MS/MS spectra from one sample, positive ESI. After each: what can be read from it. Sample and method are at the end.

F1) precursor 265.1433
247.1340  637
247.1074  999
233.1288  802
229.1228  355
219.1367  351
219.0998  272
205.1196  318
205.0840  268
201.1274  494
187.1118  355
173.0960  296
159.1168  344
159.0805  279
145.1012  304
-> Losses from the precursor: H2O to 247.1340, 2 H2O to 229.1228, CH2O2 + H2O to 201.1274. Retention 4.9 min.

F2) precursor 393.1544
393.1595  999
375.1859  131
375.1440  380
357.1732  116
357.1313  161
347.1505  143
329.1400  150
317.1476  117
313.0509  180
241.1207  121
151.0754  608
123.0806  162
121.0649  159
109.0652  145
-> Losses from the precursor: H2O to 375.1440, CH2O2 to 347.1505, CH2O2 + H2O to 329.1400. By mass alone: 151.0754 C9H11O2+, 121.0649 C8H9O+, 109.0652 C7H9O+. Retention 4.9 min.

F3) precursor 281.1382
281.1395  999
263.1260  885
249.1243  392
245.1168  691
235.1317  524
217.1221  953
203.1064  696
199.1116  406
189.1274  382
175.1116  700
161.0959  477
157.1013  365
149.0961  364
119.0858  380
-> Ion C15H21O5+, likely [M+H]+ of C15H20O5; structure open. Confidence 0.88. Retention 4.8 min.
Annotated peaks: m/z 281.1395 C15H21O5+ precursor; m/z 245.1168 C15H17O3+ loss of 2 H2O; m/z 217.1221 C14H17O2+ loss of CH2O2 + H2O; m/z 203.1064 C13H15O2+ loss of C2H6O3; m/z 199.1116 C14H15O+ loss of CH6O4; m/z 189.1274 C13H17O+ loss of C2H4O4; m/z 175.1116 C12H15O+; m/z 157.1013 C12H13+; m/z 119.0858 C9H11+

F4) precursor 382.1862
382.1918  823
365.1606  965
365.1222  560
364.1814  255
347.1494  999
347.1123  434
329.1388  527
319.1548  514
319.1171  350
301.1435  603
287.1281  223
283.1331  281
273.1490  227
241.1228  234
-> Losses from the precursor: NH3 to 365.1606, H2O + NH3 to 347.1494. Formula candidates: C19H28NO7+ (score 0.71, explains 80%). The first would be C19H24O7 as [M+NH4]+. Assuming C19H28NO7+: fragments: 365.1606 C19H25O7+, 347.1494 C19H23O6+, 329.1388 C19H21O5+, 319.1548 C18H23O5+, 319.1171 C17H19O6+, 301.1435 C18H21O4+, 287.1281 C17H19O4+, 283.1331 C18H19O3+, 273.1490 C17H21O3+, 241.1228 C16H17O2+. Retention 4.9 min.

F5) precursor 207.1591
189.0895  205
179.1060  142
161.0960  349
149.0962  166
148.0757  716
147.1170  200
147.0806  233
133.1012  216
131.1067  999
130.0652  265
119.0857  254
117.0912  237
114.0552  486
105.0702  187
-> Composition C10H23O4+; not identified further. This scan alone may not settle the call. Retention 4.9 min.

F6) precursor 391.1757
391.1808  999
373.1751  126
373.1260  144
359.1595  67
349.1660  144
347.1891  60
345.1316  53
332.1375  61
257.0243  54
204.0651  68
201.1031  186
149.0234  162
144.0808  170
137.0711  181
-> Losses from the precursor: C2H2O to 349.1660. By mass alone: 144.0808 C10H10N+, 137.0711 C7H9N2O+. Retention 4.7 min.

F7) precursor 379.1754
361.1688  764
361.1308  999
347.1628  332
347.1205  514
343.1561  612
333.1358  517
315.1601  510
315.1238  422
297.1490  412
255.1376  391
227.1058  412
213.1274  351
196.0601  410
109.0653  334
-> Losses from the precursor: CH2O2 + H2O to 315.1601. By mass alone: 109.0653 C7H9O+. Retention 4.7 min.

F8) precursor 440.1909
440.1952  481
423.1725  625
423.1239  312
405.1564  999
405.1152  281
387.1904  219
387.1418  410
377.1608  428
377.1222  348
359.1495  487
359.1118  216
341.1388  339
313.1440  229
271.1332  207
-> Ion C21H30NO9+, likely [M+NH4]+ of C21H26O9; structure open. Confidence 0.96. Retention 4.8 min.
Annotated peaks: m/z 440.1952 C21H30NO9+ precursor; m/z 377.1608 C20H25O7+ loss of CH5NO2; m/z 377.1222 C19H21O8+ loss of C2H9NO; m/z 359.1495 C20H23O6+ loss of CH7NO3; m/z 359.1118 C19H19O7+ loss of C2H11NO2; m/z 341.1388 C20H21O5+ loss of CH9NO4; m/z 313.1440 C19H21O4+; m/z 271.1332 C17H19O3+

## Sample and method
Source given for the study: environmental samples
MS platform: Q Exactive
Preparation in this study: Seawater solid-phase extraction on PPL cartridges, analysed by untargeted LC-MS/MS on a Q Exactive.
Material: coastal sea water DOM
Extract: PPL solid-phase extraction
Project: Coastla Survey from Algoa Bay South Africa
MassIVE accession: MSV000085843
